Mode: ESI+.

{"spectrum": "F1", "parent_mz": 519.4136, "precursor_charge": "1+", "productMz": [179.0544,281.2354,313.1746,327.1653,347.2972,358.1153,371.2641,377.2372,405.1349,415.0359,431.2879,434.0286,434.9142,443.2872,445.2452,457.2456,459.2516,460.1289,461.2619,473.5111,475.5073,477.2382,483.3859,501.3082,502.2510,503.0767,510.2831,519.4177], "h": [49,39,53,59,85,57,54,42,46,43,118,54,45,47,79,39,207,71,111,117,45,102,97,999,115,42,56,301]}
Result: Ion formula probably C31H55N2O4+. This scan alone may not settle the call. Some main peaks are unassigned, so the spectrum may be mixed. Eluted at 16.6 min.

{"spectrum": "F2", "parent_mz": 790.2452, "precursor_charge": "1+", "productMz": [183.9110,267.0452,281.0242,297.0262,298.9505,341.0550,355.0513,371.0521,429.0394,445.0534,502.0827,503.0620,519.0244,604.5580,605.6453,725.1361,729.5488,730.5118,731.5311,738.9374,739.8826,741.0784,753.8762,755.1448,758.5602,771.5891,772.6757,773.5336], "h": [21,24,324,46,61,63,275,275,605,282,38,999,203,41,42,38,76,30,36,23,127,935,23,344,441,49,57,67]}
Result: Likely siloxane background ion. This scan alone may not settle the call. Estimated probability 0.93. Eluted at 17.1 min.

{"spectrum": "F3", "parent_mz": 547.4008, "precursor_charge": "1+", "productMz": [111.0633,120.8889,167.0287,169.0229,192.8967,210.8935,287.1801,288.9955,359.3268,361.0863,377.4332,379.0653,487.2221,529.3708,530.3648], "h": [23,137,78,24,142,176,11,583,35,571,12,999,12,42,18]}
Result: Ion formula probably C30H59O6S+. This scan alone may not settle the call. Some main peaks are unassigned, so the spectrum may be mixed. Eluted at 16.8 min.

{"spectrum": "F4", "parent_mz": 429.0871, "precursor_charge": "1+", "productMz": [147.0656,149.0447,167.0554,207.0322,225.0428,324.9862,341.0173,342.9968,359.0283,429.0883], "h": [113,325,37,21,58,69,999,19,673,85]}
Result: Likely siloxane background ion. Estimated probability 0.95. Eluted at 16.2 min.

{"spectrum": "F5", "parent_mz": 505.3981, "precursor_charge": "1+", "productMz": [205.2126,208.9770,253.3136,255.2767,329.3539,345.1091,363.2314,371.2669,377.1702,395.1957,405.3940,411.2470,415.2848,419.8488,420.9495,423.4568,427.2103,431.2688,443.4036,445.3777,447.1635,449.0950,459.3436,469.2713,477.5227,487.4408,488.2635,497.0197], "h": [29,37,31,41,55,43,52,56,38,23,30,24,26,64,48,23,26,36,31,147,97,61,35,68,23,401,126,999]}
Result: Ion formula probably C30H53N2O4+. This scan alone may not settle the call. Some main peaks are unassigned, so the spectrum may be mixed. Eluted at 16.1 min.

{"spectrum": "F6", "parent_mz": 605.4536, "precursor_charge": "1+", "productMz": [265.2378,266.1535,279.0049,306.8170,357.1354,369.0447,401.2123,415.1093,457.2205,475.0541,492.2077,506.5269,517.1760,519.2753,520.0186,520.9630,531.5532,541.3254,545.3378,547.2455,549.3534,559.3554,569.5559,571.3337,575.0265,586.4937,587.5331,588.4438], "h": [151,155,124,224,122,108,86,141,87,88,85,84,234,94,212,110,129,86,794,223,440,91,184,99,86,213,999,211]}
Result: Ion formula probably C40H61O4+. This scan alone may not settle the call. Some main peaks are unassigned, so the spectrum may be mixed. Eluted at 16.8 min.

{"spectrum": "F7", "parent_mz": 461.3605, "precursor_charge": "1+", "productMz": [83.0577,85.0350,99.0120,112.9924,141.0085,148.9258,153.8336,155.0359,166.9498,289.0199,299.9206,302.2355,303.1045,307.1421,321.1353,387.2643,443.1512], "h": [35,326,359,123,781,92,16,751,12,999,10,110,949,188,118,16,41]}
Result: Ion formula C29H49O4+; adduct and structure open. This scan alone may not settle the call. Some main peaks are unassigned, so the spectrum may be mixed. Eluted at 16.7 min.

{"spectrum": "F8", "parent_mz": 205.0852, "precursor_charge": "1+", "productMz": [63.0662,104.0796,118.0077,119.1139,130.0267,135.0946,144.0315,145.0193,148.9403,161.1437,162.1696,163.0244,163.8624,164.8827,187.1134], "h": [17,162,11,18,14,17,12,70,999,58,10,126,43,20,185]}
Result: Ion formula C12H13O3+; adduct and structure open. This scan alone may not settle the call. Some main peaks are unassigned, so the spectrum may be mixed. Eluted at 16.8 min.

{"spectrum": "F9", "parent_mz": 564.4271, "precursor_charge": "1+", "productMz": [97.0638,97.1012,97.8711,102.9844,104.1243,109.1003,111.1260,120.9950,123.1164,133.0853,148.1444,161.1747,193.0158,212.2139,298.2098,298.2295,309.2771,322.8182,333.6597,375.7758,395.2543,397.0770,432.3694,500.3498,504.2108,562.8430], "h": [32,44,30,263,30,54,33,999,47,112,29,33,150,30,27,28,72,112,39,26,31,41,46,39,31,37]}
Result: C30H62NO6S+; most likely C30H58O6S as [M+NH4]+. No structure assigned. Estimated probability 0.78. Eluted at 17.0 min.
Chance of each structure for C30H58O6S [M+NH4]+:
  Propanoic acid, 3,3'-sulfonylbis-, didodecyl ester, CCCCCCCCCCCCOC(=O)CCS(=O)(=O)CCC(=O)OCCCCCCCCCCCC 0.46
  none of these 0.54
Annotated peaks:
  97.1012 C7H13+
  102.9844 C3H3O2S+
  109.1003 C8H13+
  120.9950 C3H5O3S+
  123.1164 C9H15+
  193.0158 C6H9O5S+

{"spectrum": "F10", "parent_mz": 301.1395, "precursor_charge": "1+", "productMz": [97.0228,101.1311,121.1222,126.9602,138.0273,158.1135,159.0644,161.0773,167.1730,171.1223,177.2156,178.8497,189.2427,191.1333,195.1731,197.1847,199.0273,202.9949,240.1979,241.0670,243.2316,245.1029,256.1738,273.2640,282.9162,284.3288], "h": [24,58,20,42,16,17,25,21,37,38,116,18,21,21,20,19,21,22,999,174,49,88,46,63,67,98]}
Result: Ion formula C16H22NaO4+; adduct and structure open. This ion alone may not settle the call. Eluted at 16.8 min.

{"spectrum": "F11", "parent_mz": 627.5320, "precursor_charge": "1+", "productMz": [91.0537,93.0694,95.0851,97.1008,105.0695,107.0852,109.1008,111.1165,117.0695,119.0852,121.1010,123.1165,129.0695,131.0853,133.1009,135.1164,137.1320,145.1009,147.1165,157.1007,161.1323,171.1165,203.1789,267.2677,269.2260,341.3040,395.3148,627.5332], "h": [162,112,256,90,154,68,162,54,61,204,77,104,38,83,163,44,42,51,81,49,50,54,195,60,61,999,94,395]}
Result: Ion formula probably C41H71O4+. Eluted at 16.9 min.
Annotated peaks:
  91.0537 C7H7+
  93.0694 C7H9+
  95.0851 C7H11+
  97.1008 C7H13+
  105.0695 C8H9+
  107.0852 C8H11+
  109.1008 C8H13+
  111.1165 C8H15+
  117.0695 C9H9+
  119.0852 C9H11+
  121.1010 C9H13+
  123.1165 C9H15+
  131.0853 C10H11+
  133.1009 C10H13+
  135.1164 C10H15+
  137.1320 C10H17+
  145.1009 C11H13+
  147.1165 C11H15+
  157.1007 C12H13+
  161.1323 C12H17+
  171.1165 C13H15+
  203.1789 C15H23+
  267.2677 C18H35O+
  269.2260 C20H29+
  341.3040 C21H41O3+
  395.3148 C24H43O4+
  627.5332 C41H71O4+ precursor

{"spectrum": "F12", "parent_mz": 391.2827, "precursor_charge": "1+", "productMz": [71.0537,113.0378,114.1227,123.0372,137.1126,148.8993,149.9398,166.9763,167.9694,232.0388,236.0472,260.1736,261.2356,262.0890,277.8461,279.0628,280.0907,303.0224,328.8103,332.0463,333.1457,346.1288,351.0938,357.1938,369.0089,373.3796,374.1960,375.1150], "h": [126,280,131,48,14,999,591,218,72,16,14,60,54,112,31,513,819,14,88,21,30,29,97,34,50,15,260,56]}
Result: Ion formula probably C24H39O4+. Some main peaks are unassigned, so the spectrum may be mixed. Eluted at 17.3 min.

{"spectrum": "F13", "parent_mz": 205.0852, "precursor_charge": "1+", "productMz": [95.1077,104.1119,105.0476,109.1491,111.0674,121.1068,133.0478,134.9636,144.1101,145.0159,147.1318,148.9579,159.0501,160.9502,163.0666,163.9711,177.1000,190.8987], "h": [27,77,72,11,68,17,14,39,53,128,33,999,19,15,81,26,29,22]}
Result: Ion formula probably C12H13O3+. This scan alone may not settle the call. Some main peaks are unassigned, so the spectrum may be mixed. Eluted at 16.5 min.

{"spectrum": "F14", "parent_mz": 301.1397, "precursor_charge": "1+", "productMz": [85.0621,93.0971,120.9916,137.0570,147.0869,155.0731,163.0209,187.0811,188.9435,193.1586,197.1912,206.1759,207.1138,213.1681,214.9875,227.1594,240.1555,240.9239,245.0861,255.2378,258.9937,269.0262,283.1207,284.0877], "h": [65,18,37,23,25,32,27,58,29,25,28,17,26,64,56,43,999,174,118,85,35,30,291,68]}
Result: Ion formula probably C16H22NaO4+. This scan alone may not settle the call. Eluted at 16.3 min.

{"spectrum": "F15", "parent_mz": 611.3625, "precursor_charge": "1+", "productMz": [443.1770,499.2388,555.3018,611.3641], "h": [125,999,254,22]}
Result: Ion formula probably C40H52O3P+. Likely class: Benzene and substituted derivatives. Estimated probability 0.66. Eluted at 16.4 min.
Chance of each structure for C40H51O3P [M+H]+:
  CC(C)(C)c1ccc(OP(Oc2ccc(-c3ccccc3)cc2)Oc2ccc(C(C)(C)C)cc2C(C)(C)C)c(C(C)(C)C)c1 (in silico) 0.10
  none of these 0.90
Annotated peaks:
  443.1770 C28H28O3P+ (C12H24 lost)
  499.2388 C32H36O3P+ (C8H16 lost)
  555.3018 C36H44O3P+ (C4H8 lost)
  611.3641 C40H52O3P+ precursor

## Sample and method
Acquired on: LTQ Velos ETD
Method: lipidomics LC-MS/MS positive mode
Run type: pooled QC
Dataset: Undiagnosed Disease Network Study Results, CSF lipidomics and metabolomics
